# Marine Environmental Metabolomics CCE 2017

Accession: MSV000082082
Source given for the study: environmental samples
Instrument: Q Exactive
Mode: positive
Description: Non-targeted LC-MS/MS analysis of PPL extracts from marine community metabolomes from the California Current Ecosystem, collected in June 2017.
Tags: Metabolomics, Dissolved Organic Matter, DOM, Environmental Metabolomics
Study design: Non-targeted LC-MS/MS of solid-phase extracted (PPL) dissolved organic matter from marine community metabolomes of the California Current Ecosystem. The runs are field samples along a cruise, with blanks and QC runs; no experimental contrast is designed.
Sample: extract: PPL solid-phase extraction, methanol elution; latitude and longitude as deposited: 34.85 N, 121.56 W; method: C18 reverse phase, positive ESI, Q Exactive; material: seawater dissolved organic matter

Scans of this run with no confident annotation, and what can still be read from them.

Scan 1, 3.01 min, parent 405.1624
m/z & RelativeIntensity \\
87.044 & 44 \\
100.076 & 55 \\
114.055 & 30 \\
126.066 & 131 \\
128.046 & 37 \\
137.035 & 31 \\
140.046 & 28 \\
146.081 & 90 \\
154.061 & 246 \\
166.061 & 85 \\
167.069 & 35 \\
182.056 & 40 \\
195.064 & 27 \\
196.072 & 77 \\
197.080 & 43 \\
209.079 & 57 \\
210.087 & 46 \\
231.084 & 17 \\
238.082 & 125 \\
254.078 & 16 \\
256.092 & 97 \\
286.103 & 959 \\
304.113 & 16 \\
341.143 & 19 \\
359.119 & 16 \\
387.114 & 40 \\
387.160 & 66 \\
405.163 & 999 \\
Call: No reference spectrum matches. No formula scored well. Small ions: 154.061 C6H8N3O2+, 146.081 C6H12NO3+, 126.066 C5H8N3O+, 100.076 C5H10NO+.

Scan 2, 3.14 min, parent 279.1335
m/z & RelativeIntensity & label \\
93.070 & 20 &  \\
119.085 & 20 &  \\
124.076 & 26 &  \\
145.101 & 32 &  \\
147.092 & 999 & C9H11N2+ from *n1cnc2cc(C)c(C)cc21 \\
147.117 & 24 &  \\
159.081 & 21 &  \\
161.096 & 23 &  \\
173.096 & 24 &  \\
187.075 & 20 &  \\
187.112 & 24 &  \\
188.107 & 28 &  \\
190.123 & 28 &  \\
216.102 & 22 &  \\
218.118 & 21 &  \\
219.115 & 20 &  \\
233.119 & 23 &  \\
233.130 & 32 &  \\
234.112 & 39 &  \\
235.146 & 22 &  \\
243.112 & 32 &  \\
244.096 & 24 &  \\
247.107 & 43 & C13H15N2O3+ \\
261.050 & 27 &  \\
261.124 & 151 & C14H17N2O3+ \\
261.159 & 41 &  \\
262.106 & 63 &  \\
279.134 & 491 & C14H19N2O4+ precursor \\
Call: Likely alpha-ribazole, Cc1cc2ncn(C3OC(CO)C(O)C3O)c2cc1C (C14H18N2O4, [M+H]+). Class: Nucleoside and nucleotide analogues. Estimated probability 0.79.
Candidates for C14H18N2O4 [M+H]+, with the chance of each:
- alpha-ribazole, Cc1cc2ncn(C3OC(CO)C(O)C3O)c2cc1C (0.79)
- other (0.21)

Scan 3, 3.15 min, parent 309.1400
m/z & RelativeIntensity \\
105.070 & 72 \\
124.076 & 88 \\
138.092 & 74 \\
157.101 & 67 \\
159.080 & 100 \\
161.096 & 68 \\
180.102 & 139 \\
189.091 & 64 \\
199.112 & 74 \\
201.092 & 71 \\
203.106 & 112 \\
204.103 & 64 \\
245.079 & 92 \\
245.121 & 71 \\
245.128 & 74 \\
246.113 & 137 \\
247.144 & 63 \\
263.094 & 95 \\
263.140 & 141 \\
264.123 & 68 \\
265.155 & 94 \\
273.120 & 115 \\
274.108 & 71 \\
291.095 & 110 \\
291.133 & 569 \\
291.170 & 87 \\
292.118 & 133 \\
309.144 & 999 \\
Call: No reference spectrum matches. No formula scored well. Mass differences fit 2 H2O to 273.120. Small ions: 157.101 C12H13+, 138.092 C8H12NO+, 124.076 C7H10NO+, 105.070 C8H9+.

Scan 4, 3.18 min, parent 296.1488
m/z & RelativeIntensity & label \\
105.070 & 42 & C8H9+ \\
107.086 & 33 & C8H11+ \\
132.081 & 46 & C9H10N+ \\
133.065 & 30 & C9H9O+ \\
149.096 & 126 & C10H13O+ \\
160.076 & 34 & C10H10NO+ \\
161.096 & 29 & C11H13O+ \\
165.091 & 189 & C10H13O2+ \\
176.107 & 33 & C11H14NO+ \\
178.086 & 46 & C10H12NO2+ \\
190.123 & 34 & C12H16NO+ \\
191.107 & 103 & C12H15O2+ \\
192.102 & 105 & C11H14NO2+ \\
206.118 & 30 & C12H16NO2+ \\
208.133 & 105 & C12H18NO2+ \\
223.133 & 37 & C13H19O3+ \\
232.096 & 47 & C13H14NO3+ \\
232.133 & 44 & C14H18NO2+ \\
238.108 & 104 & C12H16NO4+ \\
250.108 & 90 & C13H16NO4+ \\
250.144 & 305 & C14H20NO3+ \\
251.147 & 79 &  \\
254.139 & 33 & C13H20NO4+ \\
260.092 & 31 &  \\
278.103 & 143 &  \\
278.140 & 54 & C15H20NO4+ \\
278.175 & 56 &  \\
296.149 & 999 & C15H22NO5+ precursor \\
Call: Likely formula C15H21NO5 ([M+H]+, ion C15H22NO5+). Estimated probability 0.89.

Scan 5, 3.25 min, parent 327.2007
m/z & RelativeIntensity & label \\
89.060 & 999 & C4H9O2+ \\
133.086 & 524 & C6H13O3+ \\
159.081 & 37 &  \\
161.096 & 44 & C11H13O+ \\
173.097 & 47 & C12H13O+ \\
175.076 & 47 & C11H11O2+ \\
175.112 & 36 &  \\
177.091 & 37 &  \\
177.112 & 92 & C8H17O4+ \\
189.091 & 59 &  \\
191.106 & 42 &  \\
193.086 & 37 &  \\
203.106 & 51 &  \\
217.086 & 71 &  \\
235.095 & 48 &  \\
245.080 & 49 &  \\
245.117 & 39 &  \\
263.090 & 69 &  \\
264.122 & 39 &  \\
273.113 & 38 &  \\
281.103 & 39 &  \\
281.160 & 43 & C12H25O7+ \\
291.085 & 45 &  \\
291.123 & 49 &  \\
309.102 & 62 &  \\
309.142 & 77 &  \\
310.129 & 42 &  \\
327.199 & 223 & C14H31O8+ precursor \\
Call: Tentatively heptaethylene glycol, OCCOCCOCCOCCOCCOCCOCCO or a related isomer (C14H30O8, [M+H]+). Estimated probability 0.70.
Candidates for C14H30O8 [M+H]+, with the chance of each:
- heptaethylene glycol, OCCOCCOCCOCCOCCOCCOCCO (0.14)
- other (0.86)

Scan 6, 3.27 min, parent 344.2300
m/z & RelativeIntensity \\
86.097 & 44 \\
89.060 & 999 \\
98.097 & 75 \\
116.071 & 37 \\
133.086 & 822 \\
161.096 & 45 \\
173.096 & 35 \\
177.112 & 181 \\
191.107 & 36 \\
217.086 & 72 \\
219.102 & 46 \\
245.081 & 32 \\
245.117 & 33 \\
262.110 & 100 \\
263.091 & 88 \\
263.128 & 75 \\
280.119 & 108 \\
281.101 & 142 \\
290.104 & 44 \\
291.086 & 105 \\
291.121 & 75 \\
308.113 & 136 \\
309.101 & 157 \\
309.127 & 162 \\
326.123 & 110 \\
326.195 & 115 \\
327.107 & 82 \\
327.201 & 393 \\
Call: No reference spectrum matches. No formula scored well. Small ions: 133.086 C6H13O3+, 98.097 C6H12N+, 89.060 C4H9O2+. Commonly read as 133.086 (polyethylene glycol unit), 89.060 (polyethylene glycol unit), though other structures fit.

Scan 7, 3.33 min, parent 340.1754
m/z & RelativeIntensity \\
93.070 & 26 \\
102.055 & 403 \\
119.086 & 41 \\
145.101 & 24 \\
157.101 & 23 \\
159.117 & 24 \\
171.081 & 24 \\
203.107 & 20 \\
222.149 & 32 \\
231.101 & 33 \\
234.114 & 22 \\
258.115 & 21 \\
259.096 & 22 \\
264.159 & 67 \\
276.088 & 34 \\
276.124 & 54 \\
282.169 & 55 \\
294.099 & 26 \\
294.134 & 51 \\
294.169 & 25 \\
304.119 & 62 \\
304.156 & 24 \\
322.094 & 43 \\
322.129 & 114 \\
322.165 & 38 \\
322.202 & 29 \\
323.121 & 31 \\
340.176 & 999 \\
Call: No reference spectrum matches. Ranked ion formulas (unconfirmed): C17H26NO6+ (score 0.84, explains 67%). The first would be C17H25NO6 as [M+H]+. Assuming C17H26NO6+: fragment formulas: 322.165 C17H24NO5+, 294.169 C16H24NO4+, 294.134 C15H20NO5+, 282.169 C15H24NO4+, 276.124 C15H18NO4+, 264.159 C15H22NO3+, 259.096 C15H15O4+, 234.114 C13H16NO3+, 231.101 C14H15O3+, 222.149 C13H20NO2+, 203.107 C13H15O2+, 171.081 C12H11O+, 159.117 C12H15+, 157.101 C12H13+, 145.101 C11H13+, 119.086 C9H11+, 102.055 C4H8NO2+, 93.070 C7H9+. Mass differences fit C2H6O to 294.134.

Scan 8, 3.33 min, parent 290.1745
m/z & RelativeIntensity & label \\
95.049 & 7 & C6H7O+ \\
110.060 & 5 & C6H8NO+ \\
122.096 & 6 & C8H12N+ \\
144.081 & 6 & C10H10N+ \\
146.096 & 5 & C10H12N+ \\
173.095 & 7 &  \\
175.086 & 7 &  \\
197.121 & 7 &  \\
198.128 & 8 & C14H16N+ \\
212.143 & 98 & C15H18N+ \\
215.106 & 5 & C14H15O2+ \\
228.139 & 6 & C15H18NO+ \\
230.117 & 7 & C14H16NO2+ \\
237.076 & 5 &  \\
244.060 & 16 &  \\
244.101 & 6 &  \\
244.133 & 14 & C15H18NO2+ \\
244.170 & 8 & C16H22NO+ \\
245.128 & 6 &  \\
246.187 & 8 &  \\
254.154 & 37 & C17H20NO+ \\
255.086 & 14 &  \\
272.055 & 7 &  \\
272.095 & 8 &  \\
272.131 & 18 &  \\
272.165 & 75 & C17H22NO2+ \\
272.194 & 5 &  \\
290.175 & 999 & C17H24NO3+ precursor \\
Call: Tentative composition C17H24NO3+. Estimated probability 0.86.

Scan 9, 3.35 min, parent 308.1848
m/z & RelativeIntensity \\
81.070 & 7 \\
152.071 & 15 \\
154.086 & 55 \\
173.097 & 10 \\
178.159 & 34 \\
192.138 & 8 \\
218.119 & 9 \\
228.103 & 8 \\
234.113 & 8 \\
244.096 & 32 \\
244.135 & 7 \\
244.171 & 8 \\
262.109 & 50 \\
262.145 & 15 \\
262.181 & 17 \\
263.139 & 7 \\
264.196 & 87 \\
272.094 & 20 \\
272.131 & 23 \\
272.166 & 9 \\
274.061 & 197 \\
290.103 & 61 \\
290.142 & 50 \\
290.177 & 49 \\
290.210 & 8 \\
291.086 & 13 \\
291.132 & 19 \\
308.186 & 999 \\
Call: Tentative composition C17H26NO4+. This scan alone may not settle the call.

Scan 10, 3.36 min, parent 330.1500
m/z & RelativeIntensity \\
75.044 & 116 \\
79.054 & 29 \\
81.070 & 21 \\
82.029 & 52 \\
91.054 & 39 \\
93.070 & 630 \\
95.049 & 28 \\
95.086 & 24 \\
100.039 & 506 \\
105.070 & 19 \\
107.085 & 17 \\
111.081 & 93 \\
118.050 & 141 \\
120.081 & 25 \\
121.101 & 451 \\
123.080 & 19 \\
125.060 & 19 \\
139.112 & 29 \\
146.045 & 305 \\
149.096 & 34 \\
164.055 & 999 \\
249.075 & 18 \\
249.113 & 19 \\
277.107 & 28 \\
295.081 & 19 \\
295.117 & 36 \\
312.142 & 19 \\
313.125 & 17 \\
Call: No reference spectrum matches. No formula scored well. Small ions: 121.101 C9H13+, 118.050 C4H8NO3+, 111.081 C7H11O+, 100.039 C4H6NO2+, 93.070 C7H9+, 82.029 C4H4NO+, 75.044 C3H7O2+.

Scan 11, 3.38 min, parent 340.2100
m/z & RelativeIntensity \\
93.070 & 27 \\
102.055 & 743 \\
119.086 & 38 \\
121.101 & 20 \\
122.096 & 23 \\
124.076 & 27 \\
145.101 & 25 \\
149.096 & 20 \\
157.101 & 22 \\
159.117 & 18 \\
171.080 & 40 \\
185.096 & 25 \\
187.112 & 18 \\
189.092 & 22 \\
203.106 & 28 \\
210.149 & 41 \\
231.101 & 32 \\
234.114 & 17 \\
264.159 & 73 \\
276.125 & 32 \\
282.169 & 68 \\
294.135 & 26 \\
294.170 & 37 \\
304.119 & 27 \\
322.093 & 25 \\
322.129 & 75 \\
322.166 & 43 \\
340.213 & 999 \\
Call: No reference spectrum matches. No formula scored well. Small ions: 119.086 C9H11+, 102.055 C4H8NO2+.

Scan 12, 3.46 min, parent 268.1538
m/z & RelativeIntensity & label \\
93.070 & 31 & C7H9+ \\
95.085 & 42 & C7H11+ \\
105.070 & 31 & C8H9+ \\
119.086 & 46 & C9H11+ \\
121.101 & 41 & C9H13+ \\
128.071 & 28 & C6H10NO2+ \\
131.086 & 30 & C10H11+ \\
133.101 & 44 & C10H13+ \\
145.101 & 48 & C11H13+ \\
147.117 & 27 & C11H15+ \\
159.117 & 41 & C12H15+ \\
175.111 & 62 & C12H15O+ \\
176.107 & 28 & C11H14NO+ \\
177.091 & 29 & C11H13O2+ \\
187.112 & 44 & C13H15O+ \\
193.122 & 29 & C12H17O2+ \\
203.106 & 48 & C13H15O2+ \\
204.102 & 29 & C12H14NO2+ \\
204.138 & 73 & C13H18NO+ \\
205.122 & 31 & C13H17O2+ \\
208.097 & 34 & C11H14NO3+ \\
222.113 & 36 & C12H16NO3+ \\
222.149 & 117 & C13H20NO2+ \\
232.133 & 42 & C14H18NO2+ \\
250.106 & 90 &  \\
250.143 & 103 & C14H20NO3+ \\
250.180 & 35 &  \\
268.155 & 999 & C14H22NO4+ precursor \\
Call: Tentative composition C14H22NO4+. Estimated probability 0.61.

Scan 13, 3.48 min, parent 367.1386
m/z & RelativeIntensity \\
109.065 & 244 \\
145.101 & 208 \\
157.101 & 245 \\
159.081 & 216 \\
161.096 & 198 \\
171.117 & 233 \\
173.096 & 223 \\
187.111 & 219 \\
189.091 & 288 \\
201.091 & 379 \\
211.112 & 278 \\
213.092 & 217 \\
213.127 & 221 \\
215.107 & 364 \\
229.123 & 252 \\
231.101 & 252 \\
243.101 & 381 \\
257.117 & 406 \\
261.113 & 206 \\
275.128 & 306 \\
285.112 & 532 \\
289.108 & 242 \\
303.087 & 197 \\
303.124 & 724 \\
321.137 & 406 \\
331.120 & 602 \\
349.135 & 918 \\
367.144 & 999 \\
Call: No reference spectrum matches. No formula scored well. Small ions: 171.117 C13H15+, 157.101 C12H13+, 145.101 C11H13+, 109.065 C7H9O+.

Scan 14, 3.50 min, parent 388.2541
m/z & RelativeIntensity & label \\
87.044 & 44 & C4H7O2+ \\
89.060 & 999 & C4H9O2+ from *CCOCCO \\
107.071 & 19 &  \\
133.086 & 663 & C6H13O3+ from *CCOCCOCCO \\
177.112 & 202 & C8H17O4+ from *CCOCCOCCOCCO \\
221.140 & 17 &  \\
239.149 & 10 &  \\
243.104 & 20 &  \\
261.114 & 23 &  \\
283.178 & 28 &  \\
289.110 & 36 &  \\
307.083 & 10 &  \\
307.120 & 47 &  \\
317.104 & 22 &  \\
325.132 & 26 &  \\
327.204 & 28 &  \\
335.116 & 52 &  \\
335.152 & 20 &  \\
353.127 & 57 &  \\
353.154 & 10 &  \\
370.179 & 22 &  \\
371.133 & 34 &  \\
371.228 & 245 & C16H35O9+ \\
Call: Likely Octaethylene glycol, OCCOCCOCCOCCOCCOCCOCCOCCO (C16H34O9, [M+NH4]+). Class: Organooxygen compounds. Estimated probability 0.89.
Candidates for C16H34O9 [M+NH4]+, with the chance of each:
- Octaethylene glycol, OCCOCCOCCOCCOCCOCCOCCOCCO (0.89)
- other (0.11)

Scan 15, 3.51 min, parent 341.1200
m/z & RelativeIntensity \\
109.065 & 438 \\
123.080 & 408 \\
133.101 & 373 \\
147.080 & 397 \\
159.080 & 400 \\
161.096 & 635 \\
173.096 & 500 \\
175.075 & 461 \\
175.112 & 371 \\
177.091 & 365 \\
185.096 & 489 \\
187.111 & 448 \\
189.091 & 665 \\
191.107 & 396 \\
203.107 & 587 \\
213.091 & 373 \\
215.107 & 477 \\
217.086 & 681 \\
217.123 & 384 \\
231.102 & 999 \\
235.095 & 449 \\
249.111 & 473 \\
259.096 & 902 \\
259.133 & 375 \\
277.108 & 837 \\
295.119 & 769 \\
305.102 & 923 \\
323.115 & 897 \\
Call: Likely calcium adduct ion: CaC14H25N2O3S+. Estimated probability 0.59.

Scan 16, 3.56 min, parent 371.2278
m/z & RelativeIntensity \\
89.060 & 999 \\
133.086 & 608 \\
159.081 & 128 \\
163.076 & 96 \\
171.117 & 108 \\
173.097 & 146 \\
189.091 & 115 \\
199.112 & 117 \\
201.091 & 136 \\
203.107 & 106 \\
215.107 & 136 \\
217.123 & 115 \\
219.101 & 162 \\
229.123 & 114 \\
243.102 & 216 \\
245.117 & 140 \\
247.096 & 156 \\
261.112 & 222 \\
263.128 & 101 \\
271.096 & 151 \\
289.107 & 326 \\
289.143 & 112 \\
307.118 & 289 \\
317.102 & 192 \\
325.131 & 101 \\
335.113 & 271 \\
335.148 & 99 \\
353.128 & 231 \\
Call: Likely Octaethylene glycol, OCCOCCOCCOCCOCCOCCOCCOCCO or a close isomer (C16H34O9, [M+H]+). Some main peaks are unassigned, so the spectrum may be mixed.

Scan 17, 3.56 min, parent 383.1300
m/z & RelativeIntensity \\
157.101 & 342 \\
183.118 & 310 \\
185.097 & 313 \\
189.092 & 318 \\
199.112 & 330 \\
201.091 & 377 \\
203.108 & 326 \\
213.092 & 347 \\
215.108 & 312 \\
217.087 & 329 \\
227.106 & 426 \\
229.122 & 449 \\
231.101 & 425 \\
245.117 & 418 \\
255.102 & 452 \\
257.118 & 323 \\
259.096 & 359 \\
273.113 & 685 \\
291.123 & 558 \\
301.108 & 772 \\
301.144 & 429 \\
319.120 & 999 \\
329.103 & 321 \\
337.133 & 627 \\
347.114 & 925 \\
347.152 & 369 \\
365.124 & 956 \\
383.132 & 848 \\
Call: Likely calcium adduct ion: CaC18H28O4Cl+. Estimated probability 0.62.

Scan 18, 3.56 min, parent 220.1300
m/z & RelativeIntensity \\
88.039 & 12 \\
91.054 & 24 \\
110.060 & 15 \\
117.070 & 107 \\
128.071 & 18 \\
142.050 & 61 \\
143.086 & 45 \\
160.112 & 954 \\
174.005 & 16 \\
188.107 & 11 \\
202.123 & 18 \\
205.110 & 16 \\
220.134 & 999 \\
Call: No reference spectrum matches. No formula scored well.

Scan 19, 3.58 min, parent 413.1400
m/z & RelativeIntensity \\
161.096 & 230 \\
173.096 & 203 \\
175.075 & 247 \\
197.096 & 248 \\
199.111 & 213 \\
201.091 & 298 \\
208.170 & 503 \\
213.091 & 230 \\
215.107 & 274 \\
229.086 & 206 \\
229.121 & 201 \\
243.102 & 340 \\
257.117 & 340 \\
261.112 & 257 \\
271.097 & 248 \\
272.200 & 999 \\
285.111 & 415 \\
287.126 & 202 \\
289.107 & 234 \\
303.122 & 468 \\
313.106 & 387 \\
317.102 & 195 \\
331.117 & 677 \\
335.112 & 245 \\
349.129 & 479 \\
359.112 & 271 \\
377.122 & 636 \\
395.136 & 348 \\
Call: Likely calcium adduct ion: CaC14H31NO8S+. Estimated probability 0.58.
